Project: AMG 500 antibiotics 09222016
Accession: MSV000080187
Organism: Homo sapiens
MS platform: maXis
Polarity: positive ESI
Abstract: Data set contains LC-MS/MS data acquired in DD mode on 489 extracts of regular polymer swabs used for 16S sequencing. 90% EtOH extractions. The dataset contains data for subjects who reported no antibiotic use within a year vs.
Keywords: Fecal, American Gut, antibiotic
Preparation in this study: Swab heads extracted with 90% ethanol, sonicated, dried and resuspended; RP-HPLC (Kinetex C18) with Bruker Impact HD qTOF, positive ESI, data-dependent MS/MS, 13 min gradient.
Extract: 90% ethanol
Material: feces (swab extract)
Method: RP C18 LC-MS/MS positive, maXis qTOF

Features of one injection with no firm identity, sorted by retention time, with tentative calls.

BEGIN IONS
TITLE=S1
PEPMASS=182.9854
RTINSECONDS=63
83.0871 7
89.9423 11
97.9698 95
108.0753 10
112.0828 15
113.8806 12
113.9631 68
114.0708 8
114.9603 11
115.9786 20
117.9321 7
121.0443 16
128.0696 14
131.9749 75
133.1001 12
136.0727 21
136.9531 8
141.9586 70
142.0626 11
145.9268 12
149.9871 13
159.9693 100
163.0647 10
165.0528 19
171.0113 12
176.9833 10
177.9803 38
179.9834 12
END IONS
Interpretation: Reads as inorganic or metal-containing ion. Estimated probability 0.80.

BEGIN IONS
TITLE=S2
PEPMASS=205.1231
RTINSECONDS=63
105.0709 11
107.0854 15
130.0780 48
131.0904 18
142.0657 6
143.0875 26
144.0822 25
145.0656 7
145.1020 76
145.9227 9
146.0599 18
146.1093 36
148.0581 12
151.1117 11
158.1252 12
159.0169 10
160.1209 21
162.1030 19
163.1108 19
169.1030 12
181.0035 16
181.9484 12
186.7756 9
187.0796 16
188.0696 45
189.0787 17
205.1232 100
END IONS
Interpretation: Tentative composition C13H17O2+.

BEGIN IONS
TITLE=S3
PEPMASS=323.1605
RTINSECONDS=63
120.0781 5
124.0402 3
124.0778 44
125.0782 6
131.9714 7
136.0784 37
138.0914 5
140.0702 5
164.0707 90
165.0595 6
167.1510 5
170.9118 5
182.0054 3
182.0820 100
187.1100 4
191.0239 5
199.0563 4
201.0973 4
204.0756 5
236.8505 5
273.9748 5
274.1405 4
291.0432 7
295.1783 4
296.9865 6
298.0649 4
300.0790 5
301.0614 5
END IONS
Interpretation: Tentative composition C16H23N2O5+. A better scan would help confirm this. Estimated probability 0.76.
Assigned peaks: 182.0820 C9H12NO3+ | 164.0707 C9H10NO2+ | 140.0702 C7H10NO2+ | 138.0914 C8H12NO+
